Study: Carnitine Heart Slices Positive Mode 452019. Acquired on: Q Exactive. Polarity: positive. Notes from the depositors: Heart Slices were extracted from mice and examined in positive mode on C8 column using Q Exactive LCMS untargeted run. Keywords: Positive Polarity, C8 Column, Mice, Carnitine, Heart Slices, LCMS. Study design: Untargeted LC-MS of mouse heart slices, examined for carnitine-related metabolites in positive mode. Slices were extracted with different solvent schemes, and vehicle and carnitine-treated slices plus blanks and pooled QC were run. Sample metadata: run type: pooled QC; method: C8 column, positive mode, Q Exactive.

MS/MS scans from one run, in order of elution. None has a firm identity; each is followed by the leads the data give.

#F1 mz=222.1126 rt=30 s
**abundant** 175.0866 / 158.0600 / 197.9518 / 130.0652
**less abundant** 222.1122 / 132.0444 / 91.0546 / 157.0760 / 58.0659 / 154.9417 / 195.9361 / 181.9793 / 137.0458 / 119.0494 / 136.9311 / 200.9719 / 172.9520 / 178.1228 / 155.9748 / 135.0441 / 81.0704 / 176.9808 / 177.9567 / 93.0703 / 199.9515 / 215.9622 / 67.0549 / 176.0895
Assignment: Best ion formula, uncertain: C12H16NO3+. The call may need more than this one scan.

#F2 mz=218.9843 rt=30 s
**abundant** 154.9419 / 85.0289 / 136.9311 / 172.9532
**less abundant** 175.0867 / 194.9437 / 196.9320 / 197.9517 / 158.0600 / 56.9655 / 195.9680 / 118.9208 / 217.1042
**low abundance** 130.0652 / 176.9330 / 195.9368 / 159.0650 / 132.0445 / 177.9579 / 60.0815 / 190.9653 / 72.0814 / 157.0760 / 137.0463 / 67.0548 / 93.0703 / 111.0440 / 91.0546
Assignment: Reads as inorganic or metal-containing ion. This scan alone may not settle the call. (p = 0.78)

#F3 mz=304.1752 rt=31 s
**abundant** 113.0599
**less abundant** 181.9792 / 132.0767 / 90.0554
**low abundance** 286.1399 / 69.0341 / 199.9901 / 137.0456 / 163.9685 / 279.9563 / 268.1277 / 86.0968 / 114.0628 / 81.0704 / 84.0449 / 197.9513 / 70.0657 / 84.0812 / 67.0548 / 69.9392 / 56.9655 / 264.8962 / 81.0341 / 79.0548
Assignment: Peaks explained: 113.0599 C6H9O2+, 69.0341 C4H5O+. [M+NH4]+ of C14H22O6; best candidate, uncertain: C=C(C)C(=O)OCCOCCOCCOC(=O)C(=C)C. Class: Carboxylic acids and derivatives. (p = 0.55).
Structure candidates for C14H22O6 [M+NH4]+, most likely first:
- C=C(C)C(=O)OCCOCCOCCOC(=O)C(=C)C 0.55
- not listed 0.45
